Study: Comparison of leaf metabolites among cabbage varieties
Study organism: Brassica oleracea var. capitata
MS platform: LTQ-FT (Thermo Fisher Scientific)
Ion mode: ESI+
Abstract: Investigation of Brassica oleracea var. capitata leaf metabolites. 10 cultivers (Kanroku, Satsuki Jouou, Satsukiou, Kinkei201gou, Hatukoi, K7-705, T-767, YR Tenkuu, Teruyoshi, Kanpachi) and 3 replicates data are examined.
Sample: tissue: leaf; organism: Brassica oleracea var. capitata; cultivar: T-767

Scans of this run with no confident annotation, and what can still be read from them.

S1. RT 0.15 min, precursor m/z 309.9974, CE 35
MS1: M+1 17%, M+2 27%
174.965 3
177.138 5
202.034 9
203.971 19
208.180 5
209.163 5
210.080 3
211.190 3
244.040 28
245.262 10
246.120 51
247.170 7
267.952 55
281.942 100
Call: Likely inorganic or metal-containing ion. A better scan would help confirm this.

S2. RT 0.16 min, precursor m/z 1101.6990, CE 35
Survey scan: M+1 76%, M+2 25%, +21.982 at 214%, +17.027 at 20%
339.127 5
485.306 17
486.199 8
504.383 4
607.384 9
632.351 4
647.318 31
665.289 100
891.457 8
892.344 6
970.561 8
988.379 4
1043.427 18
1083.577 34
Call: Tentatively Aureobasidin A, CCC(C)C1NC(=O)C2CCCN2C(=O)C(Cc2ccccc2)N(C)C(=O)C(Cc2ccccc2)NC(=O)C(C(C)C)N(C)C(=O)C(C(C)CC)OC(=O)C(C(C)(C)O)N(C)C(=O)C(CC(C)C)NC(=O)C(C(C)C)N(C)C1=O or a related isomer (C60H92N8O11, [M+H]+).
Chance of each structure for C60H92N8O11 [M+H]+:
  Aureobasidin A, CCC(C)C1NC(=O)C2CCCN2C(=O)C(Cc2ccccc2)N(C)C(=O)C(Cc2ccccc2)NC(=O)C(C(C)C)N(C)C(=O)C(C(C)CC)OC(=O)C(C(C)(C)O)N(C)C(=O)C(CC(C)C)NC(=O)C(C(C)C)N(C)C1=O, p=56%
  not listed, p=44%
Annotated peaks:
  891.457: C45H63N8O11+

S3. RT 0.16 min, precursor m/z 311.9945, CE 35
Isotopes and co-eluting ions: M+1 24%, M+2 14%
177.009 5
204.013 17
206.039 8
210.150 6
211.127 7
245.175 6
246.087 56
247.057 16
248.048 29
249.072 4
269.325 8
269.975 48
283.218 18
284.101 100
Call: Likely inorganic or metal-containing ion. A better scan would help confirm this.

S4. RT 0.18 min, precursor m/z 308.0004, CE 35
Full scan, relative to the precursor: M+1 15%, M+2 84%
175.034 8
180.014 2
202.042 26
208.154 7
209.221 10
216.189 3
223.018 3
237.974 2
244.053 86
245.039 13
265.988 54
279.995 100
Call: Likely inorganic or metal-containing ion. A better scan would help confirm this.

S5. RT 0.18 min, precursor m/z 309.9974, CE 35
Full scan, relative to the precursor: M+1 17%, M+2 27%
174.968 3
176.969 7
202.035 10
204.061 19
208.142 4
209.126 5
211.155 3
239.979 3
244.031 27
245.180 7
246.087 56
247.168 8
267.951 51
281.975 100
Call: Likely inorganic or metal-containing ion. A better scan would help confirm this.

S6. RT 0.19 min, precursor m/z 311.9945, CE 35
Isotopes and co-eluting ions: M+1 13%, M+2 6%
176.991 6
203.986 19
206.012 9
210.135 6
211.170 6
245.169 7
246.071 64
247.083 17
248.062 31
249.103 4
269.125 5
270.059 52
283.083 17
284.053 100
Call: Likely inorganic or metal-containing ion. A better scan would help confirm this.

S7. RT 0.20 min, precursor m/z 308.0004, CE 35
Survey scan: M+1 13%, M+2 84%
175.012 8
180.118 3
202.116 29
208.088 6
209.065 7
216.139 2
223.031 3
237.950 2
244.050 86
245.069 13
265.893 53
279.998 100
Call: Likely inorganic or metal-containing ion. A better scan would help confirm this.

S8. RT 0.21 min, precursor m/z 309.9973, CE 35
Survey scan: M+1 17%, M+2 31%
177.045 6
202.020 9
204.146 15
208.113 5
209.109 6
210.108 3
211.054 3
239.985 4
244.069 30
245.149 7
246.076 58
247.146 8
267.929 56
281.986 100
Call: Likely inorganic or metal-containing ion. A better scan would help confirm this.

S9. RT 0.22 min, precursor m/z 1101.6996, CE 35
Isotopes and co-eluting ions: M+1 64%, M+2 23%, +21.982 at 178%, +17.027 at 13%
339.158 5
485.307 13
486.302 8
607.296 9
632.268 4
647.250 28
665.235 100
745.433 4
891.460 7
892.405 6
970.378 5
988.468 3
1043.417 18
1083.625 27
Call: Tentatively Aureobasidin A, CCC(C)C1NC(=O)C2CCCN2C(=O)C(Cc2ccccc2)N(C)C(=O)C(Cc2ccccc2)NC(=O)C(C(C)C)N(C)C(=O)C(C(C)CC)OC(=O)C(C(C)(C)O)N(C)C(=O)C(CC(C)C)NC(=O)C(C(C)C)N(C)C1=O or a related isomer (C60H92N8O11, [M+H]+).
Chance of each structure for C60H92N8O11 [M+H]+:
  Aureobasidin A, CCC(C)C1NC(=O)C2CCCN2C(=O)C(Cc2ccccc2)N(C)C(=O)C(Cc2ccccc2)NC(=O)C(C(C)C)N(C)C(=O)C(C(C)CC)OC(=O)C(C(C)(C)O)N(C)C(=O)C(CC(C)C)NC(=O)C(C(C)C)N(C)C1=O, p=56%
  not listed, p=44%
Annotated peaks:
  891.460: C45H63N8O11+
  665.235: C30H33N8O10+

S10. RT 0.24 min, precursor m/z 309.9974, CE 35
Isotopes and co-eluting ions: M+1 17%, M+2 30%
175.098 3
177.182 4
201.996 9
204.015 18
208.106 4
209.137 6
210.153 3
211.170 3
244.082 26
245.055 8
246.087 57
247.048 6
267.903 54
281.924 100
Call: Likely inorganic or metal-containing ion. A better scan would help confirm this.

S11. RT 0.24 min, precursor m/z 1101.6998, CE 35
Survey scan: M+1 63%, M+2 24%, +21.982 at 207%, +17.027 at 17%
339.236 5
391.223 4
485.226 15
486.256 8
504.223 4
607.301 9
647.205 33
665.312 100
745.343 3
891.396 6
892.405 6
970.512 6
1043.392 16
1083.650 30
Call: Tentatively Aureobasidin A, CCC(C)C1NC(=O)C2CCCN2C(=O)C(Cc2ccccc2)N(C)C(=O)C(Cc2ccccc2)NC(=O)C(C(C)C)N(C)C(=O)C(C(C)CC)OC(=O)C(C(C)(C)O)N(C)C(=O)C(CC(C)C)NC(=O)C(C(C)C)N(C)C1=O or a related isomer (C60H92N8O11, [M+H]+). A better scan would help confirm this.
Chance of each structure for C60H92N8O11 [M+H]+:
  Aureobasidin A, CCC(C)C1NC(=O)C2CCCN2C(=O)C(Cc2ccccc2)N(C)C(=O)C(Cc2ccccc2)NC(=O)C(C(C)C)N(C)C(=O)C(C(C)CC)OC(=O)C(C(C)(C)O)N(C)C(=O)C(CC(C)C)NC(=O)C(C(C)C)N(C)C1=O, p=52%
  CCC(C)C1OC(=O)C(C(C)(C)O)N(C)C(=O)C(CC(C)C)NC(=O)C(C(C)C)N(C)C(=O)C(CC(C)C)NC(=O)C2CCCN2C(=O)C(Cc2ccccc2)N(C)C(=O)C(Cc2ccccc2)NC(=O)C(C(C)C)N(C)C1=O, p=10%
  CCC(C)C1NC(=O)C2CCCN2C(=O)C(Cc2ccccc2)N(C)C(=O)C(Cc2ccccc2)NC(=O)C(C(C)C)N(C)C(=O)C(C(C)CC)OC(=O)C(C(O)CC)N(C)C(=O)C(CC(C)C)NC(=O)C(C(C)C)N(C)C1=O, p=4%
  CCC(C)C1N=C(O)C2CCCN2C(=O)C(C(O)c2ccccc2)N(C)C(=O)C(Cc2ccccc2)N=C(O)C(C(C)C)N(C)C(=O)C(C(C)CC)OC(=O)C(C(C)C)N(C)C(=O)C(CC(C)C)N=C(O)C(C(C)C)N(C)C1=O, p=4%
  CCC(C)C1NC(=O)C2CCCN2C(=O)C(Cc2ccccc2)N(C)C(=O)C(Cc2ccccc2)NC(=O)C(C(C)C)N(C)C(=O)C(C(C)CC)OC(=O)C(C(C)CO)N(C)C(=O)C(CC(C)C)NC(=O)C(C(C)C)N(C)C1=O, p=3%
  not listed, p=27%

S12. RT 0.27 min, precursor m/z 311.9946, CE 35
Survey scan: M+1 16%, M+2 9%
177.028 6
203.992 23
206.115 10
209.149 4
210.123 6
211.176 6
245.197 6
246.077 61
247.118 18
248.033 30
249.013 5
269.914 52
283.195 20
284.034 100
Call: Likely inorganic or metal-containing ion. A better scan would help confirm this.

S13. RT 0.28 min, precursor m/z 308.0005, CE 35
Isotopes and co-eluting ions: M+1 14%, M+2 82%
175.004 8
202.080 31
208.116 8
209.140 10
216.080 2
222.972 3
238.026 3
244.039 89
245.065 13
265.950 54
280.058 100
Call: Likely inorganic or metal-containing ion. A better scan would help confirm this.

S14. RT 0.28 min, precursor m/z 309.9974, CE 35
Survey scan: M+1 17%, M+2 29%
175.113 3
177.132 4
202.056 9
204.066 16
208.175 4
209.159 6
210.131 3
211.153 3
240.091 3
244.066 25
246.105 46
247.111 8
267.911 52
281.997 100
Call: Likely inorganic or metal-containing ion. A better scan would help confirm this.

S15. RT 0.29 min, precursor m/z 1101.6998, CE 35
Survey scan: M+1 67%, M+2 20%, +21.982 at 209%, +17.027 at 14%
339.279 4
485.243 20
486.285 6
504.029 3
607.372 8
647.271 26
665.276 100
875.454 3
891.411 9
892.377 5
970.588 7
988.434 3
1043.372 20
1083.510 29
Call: Tentatively Aureobasidin A, CCC(C)C1NC(=O)C2CCCN2C(=O)C(Cc2ccccc2)N(C)C(=O)C(Cc2ccccc2)NC(=O)C(C(C)C)N(C)C(=O)C(C(C)CC)OC(=O)C(C(C)(C)O)N(C)C(=O)C(CC(C)C)NC(=O)C(C(C)C)N(C)C1=O or a related isomer (C60H92N8O11, [M+H]+). A better scan would help confirm this.
Chance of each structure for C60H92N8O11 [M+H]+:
  Aureobasidin A, CCC(C)C1NC(=O)C2CCCN2C(=O)C(Cc2ccccc2)N(C)C(=O)C(Cc2ccccc2)NC(=O)C(C(C)C)N(C)C(=O)C(C(C)CC)OC(=O)C(C(C)(C)O)N(C)C(=O)C(CC(C)C)NC(=O)C(C(C)C)N(C)C1=O, p=52%
  CCC(C)C1OC(=O)C(C(C)(C)O)N(C)C(=O)C(CC(C)C)NC(=O)C(C(C)C)N(C)C(=O)C(CC(C)C)NC(=O)C2CCCN2C(=O)C(Cc2ccccc2)N(C)C(=O)C(Cc2ccccc2)NC(=O)C(C(C)C)N(C)C1=O, p=10%
  CCC(C)C1NC(=O)C2CCCN2C(=O)C(Cc2ccccc2)N(C)C(=O)C(Cc2ccccc2)NC(=O)C(C(C)C)N(C)C(=O)C(C(C)CC)OC(=O)C(C(O)CC)N(C)C(=O)C(CC(C)C)NC(=O)C(C(C)C)N(C)C1=O, p=4%
  CCC(C)C1N=C(O)C2CCCN2C(=O)C(C(O)c2ccccc2)N(C)C(=O)C(Cc2ccccc2)N=C(O)C(C(C)C)N(C)C(=O)C(C(C)CC)OC(=O)C(C(C)C)N(C)C(=O)C(CC(C)C)N=C(O)C(C(C)C)N(C)C1=O, p=4%
  CCC(C)C1NC(=O)C2CCCN2C(=O)C(Cc2ccccc2)N(C)C(=O)C(Cc2ccccc2)NC(=O)C(C(C)C)N(C)C(=O)C(C(C)CC)OC(=O)C(C(C)CO)N(C)C(=O)C(CC(C)C)NC(=O)C(C(C)C)N(C)C1=O, p=3%
  not listed, p=27%

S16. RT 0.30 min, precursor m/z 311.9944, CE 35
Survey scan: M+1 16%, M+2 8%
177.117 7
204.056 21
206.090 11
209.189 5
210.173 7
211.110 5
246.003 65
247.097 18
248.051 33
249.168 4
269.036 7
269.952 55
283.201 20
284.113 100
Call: Likely inorganic or metal-containing ion. A better scan would help confirm this.

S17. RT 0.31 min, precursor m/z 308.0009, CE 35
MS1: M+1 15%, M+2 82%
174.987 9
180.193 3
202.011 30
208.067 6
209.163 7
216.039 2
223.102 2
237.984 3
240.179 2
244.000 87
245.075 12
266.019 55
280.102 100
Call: Likely inorganic or metal-containing ion. A better scan would help confirm this.

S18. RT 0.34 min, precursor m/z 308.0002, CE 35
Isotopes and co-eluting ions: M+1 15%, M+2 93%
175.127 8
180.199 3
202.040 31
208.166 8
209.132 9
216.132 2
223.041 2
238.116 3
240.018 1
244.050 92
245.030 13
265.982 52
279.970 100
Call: Likely inorganic or metal-containing ion.

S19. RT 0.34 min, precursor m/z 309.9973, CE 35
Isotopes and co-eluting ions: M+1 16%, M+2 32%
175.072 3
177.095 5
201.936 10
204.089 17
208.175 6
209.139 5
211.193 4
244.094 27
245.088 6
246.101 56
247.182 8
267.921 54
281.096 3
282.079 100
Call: Likely inorganic or metal-containing ion. A better scan would help confirm this.

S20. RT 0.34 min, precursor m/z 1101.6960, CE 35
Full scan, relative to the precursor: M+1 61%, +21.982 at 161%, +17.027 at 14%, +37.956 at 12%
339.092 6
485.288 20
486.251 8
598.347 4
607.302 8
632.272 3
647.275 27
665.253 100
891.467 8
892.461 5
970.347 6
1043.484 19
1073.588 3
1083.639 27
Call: Tentatively Aureobasidin A, CCC(C)C1NC(=O)C2CCCN2C(=O)C(Cc2ccccc2)N(C)C(=O)C(Cc2ccccc2)NC(=O)C(C(C)C)N(C)C(=O)C(C(C)CC)OC(=O)C(C(C)(C)O)N(C)C(=O)C(CC(C)C)NC(=O)C(C(C)C)N(C)C1=O or a related isomer (C60H92N8O11, [M+H]+). A better scan would help confirm this.
Chance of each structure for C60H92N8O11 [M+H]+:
  Aureobasidin A, CCC(C)C1NC(=O)C2CCCN2C(=O)C(Cc2ccccc2)N(C)C(=O)C(Cc2ccccc2)NC(=O)C(C(C)C)N(C)C(=O)C(C(C)CC)OC(=O)C(C(C)(C)O)N(C)C(=O)C(CC(C)C)NC(=O)C(C(C)C)N(C)C1=O, p=52%
  CCC(C)C1OC(=O)C(C(C)(C)O)N(C)C(=O)C(CC(C)C)NC(=O)C(C(C)C)N(C)C(=O)C(CC(C)C)NC(=O)C2CCCN2C(=O)C(Cc2ccccc2)N(C)C(=O)C(Cc2ccccc2)NC(=O)C(C(C)C)N(C)C1=O, p=10%
  CCC(C)C1NC(=O)C2CCCN2C(=O)C(Cc2ccccc2)N(C)C(=O)C(Cc2ccccc2)NC(=O)C(C(C)C)N(C)C(=O)C(C(C)CC)OC(=O)C(C(O)CC)N(C)C(=O)C(CC(C)C)NC(=O)C(C(C)C)N(C)C1=O, p=4%
  CCC(C)C1N=C(O)C2CCCN2C(=O)C(C(O)c2ccccc2)N(C)C(=O)C(Cc2ccccc2)N=C(O)C(C(C)C)N(C)C(=O)C(C(C)CC)OC(=O)C(C(C)C)N(C)C(=O)C(CC(C)C)N=C(O)C(C(C)C)N(C)C1=O, p=4%
  CCC(C)C1NC(=O)C2CCCN2C(=O)C(Cc2ccccc2)N(C)C(=O)C(Cc2ccccc2)NC(=O)C(C(C)C)N(C)C(=O)C(C(C)CC)OC(=O)C(C(C)CO)N(C)C(=O)C(CC(C)C)NC(=O)C(C(C)C)N(C)C1=O, p=3%
  not listed, p=27%
Annotated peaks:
  891.467: C45H63N8O11+
  665.253: C32H37N6O10+

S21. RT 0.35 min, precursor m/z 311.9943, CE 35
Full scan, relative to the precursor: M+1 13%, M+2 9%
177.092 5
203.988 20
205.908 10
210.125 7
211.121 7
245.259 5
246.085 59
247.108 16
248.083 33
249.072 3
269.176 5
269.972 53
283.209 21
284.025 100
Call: Likely inorganic or metal-containing ion. A better scan would help confirm this.

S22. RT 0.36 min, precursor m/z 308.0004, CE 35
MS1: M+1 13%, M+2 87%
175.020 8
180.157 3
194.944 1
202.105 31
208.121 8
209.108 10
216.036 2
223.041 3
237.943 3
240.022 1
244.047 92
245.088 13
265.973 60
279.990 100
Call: Likely metal adduct ion.

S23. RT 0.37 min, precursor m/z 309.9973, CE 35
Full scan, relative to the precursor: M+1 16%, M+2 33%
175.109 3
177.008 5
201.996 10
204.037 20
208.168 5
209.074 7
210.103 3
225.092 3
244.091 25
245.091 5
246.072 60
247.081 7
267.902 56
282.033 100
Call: Likely inorganic or metal-containing ion. A better scan would help confirm this.

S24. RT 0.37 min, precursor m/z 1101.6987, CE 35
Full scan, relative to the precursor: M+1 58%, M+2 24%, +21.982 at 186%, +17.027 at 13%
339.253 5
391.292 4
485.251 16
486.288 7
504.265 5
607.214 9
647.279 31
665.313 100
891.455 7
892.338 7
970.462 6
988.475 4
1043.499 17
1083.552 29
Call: Tentatively Aureobasidin A, CCC(C)C1NC(=O)C2CCCN2C(=O)C(Cc2ccccc2)N(C)C(=O)C(Cc2ccccc2)NC(=O)C(C(C)C)N(C)C(=O)C(C(C)CC)OC(=O)C(C(C)(C)O)N(C)C(=O)C(CC(C)C)NC(=O)C(C(C)C)N(C)C1=O or a related isomer (C60H92N8O11, [M+H]+). A better scan would help confirm this.
Chance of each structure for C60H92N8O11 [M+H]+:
  Aureobasidin A, CCC(C)C1NC(=O)C2CCCN2C(=O)C(Cc2ccccc2)N(C)C(=O)C(Cc2ccccc2)NC(=O)C(C(C)C)N(C)C(=O)C(C(C)CC)OC(=O)C(C(C)(C)O)N(C)C(=O)C(CC(C)C)NC(=O)C(C(C)C)N(C)C1=O, p=52%
  CCC(C)C1OC(=O)C(C(C)(C)O)N(C)C(=O)C(CC(C)C)NC(=O)C(C(C)C)N(C)C(=O)C(CC(C)C)NC(=O)C2CCCN2C(=O)C(Cc2ccccc2)N(C)C(=O)C(Cc2ccccc2)NC(=O)C(C(C)C)N(C)C1=O, p=10%
  CCC(C)C1NC(=O)C2CCCN2C(=O)C(Cc2ccccc2)N(C)C(=O)C(Cc2ccccc2)NC(=O)C(C(C)C)N(C)C(=O)C(C(C)CC)OC(=O)C(C(O)CC)N(C)C(=O)C(CC(C)C)NC(=O)C(C(C)C)N(C)C1=O, p=4%
  CCC(C)C1N=C(O)C2CCCN2C(=O)C(C(O)c2ccccc2)N(C)C(=O)C(Cc2ccccc2)N=C(O)C(C(C)C)N(C)C(=O)C(C(C)CC)OC(=O)C(C(C)C)N(C)C(=O)C(CC(C)C)N=C(O)C(C(C)C)N(C)C1=O, p=4%
  CCC(C)C1NC(=O)C2CCCN2C(=O)C(Cc2ccccc2)N(C)C(=O)C(Cc2ccccc2)NC(=O)C(C(C)C)N(C)C(=O)C(C(C)CC)OC(=O)C(C(C)CO)N(C)C(=O)C(CC(C)C)NC(=O)C(C(C)C)N(C)C1=O, p=3%
  not listed, p=27%
Annotated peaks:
  891.455: C45H63N8O11+

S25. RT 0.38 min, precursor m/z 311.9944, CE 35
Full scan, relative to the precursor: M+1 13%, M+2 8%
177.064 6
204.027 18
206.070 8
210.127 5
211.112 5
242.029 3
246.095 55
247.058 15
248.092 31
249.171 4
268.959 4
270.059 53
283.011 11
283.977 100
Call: Likely inorganic or metal-containing ion. A better scan would help confirm this.

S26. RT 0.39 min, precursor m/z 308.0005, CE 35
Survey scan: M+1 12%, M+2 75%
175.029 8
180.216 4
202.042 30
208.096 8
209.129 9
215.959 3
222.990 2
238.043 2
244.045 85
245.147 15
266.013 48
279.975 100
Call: Likely inorganic or metal-containing ion. A better scan would help confirm this.

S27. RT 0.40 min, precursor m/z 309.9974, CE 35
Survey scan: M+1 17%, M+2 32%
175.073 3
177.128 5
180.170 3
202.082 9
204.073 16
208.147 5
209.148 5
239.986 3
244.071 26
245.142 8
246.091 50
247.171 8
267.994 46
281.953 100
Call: Likely inorganic or metal-containing ion. A better scan would help confirm this.

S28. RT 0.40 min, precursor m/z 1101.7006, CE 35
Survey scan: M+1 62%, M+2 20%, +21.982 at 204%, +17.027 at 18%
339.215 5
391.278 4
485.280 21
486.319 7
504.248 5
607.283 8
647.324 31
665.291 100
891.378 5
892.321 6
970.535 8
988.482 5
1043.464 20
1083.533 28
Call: Tentatively Aureobasidin A, CCC(C)C1NC(=O)C2CCCN2C(=O)C(Cc2ccccc2)N(C)C(=O)C(Cc2ccccc2)NC(=O)C(C(C)C)N(C)C(=O)C(C(C)CC)OC(=O)C(C(C)(C)O)N(C)C(=O)C(CC(C)C)NC(=O)C(C(C)C)N(C)C1=O or a related isomer (C60H92N8O11, [M+H]+). A better scan would help confirm this.
Chance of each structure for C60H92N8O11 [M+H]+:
  Aureobasidin A, CCC(C)C1NC(=O)C2CCCN2C(=O)C(Cc2ccccc2)N(C)C(=O)C(Cc2ccccc2)NC(=O)C(C(C)C)N(C)C(=O)C(C(C)CC)OC(=O)C(C(C)(C)O)N(C)C(=O)C(CC(C)C)NC(=O)C(C(C)C)N(C)C1=O, p=52%
  CCC(C)C1OC(=O)C(C(C)(C)O)N(C)C(=O)C(CC(C)C)NC(=O)C(C(C)C)N(C)C(=O)C(CC(C)C)NC(=O)C2CCCN2C(=O)C(Cc2ccccc2)N(C)C(=O)C(Cc2ccccc2)NC(=O)C(C(C)C)N(C)C1=O, p=10%
  CCC(C)C1NC(=O)C2CCCN2C(=O)C(Cc2ccccc2)N(C)C(=O)C(Cc2ccccc2)NC(=O)C(C(C)C)N(C)C(=O)C(C(C)CC)OC(=O)C(C(O)CC)N(C)C(=O)C(CC(C)C)NC(=O)C(C(C)C)N(C)C1=O, p=4%
  CCC(C)C1N=C(O)C2CCCN2C(=O)C(C(O)c2ccccc2)N(C)C(=O)C(Cc2ccccc2)N=C(O)C(C(C)C)N(C)C(=O)C(C(C)CC)OC(=O)C(C(C)C)N(C)C(=O)C(CC(C)C)N=C(O)C(C(C)C)N(C)C1=O, p=4%
  CCC(C)C1NC(=O)C2CCCN2C(=O)C(Cc2ccccc2)N(C)C(=O)C(Cc2ccccc2)NC(=O)C(C(C)C)N(C)C(=O)C(C(C)CC)OC(=O)C(C(C)CO)N(C)C(=O)C(CC(C)C)NC(=O)C(C(C)C)N(C)C1=O, p=3%
  not listed, p=27%

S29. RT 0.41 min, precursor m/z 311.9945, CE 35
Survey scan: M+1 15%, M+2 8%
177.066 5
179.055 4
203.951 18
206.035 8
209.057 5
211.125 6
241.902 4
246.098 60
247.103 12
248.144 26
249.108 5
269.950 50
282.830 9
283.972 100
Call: Likely inorganic or metal-containing ion. A better scan would help confirm this.
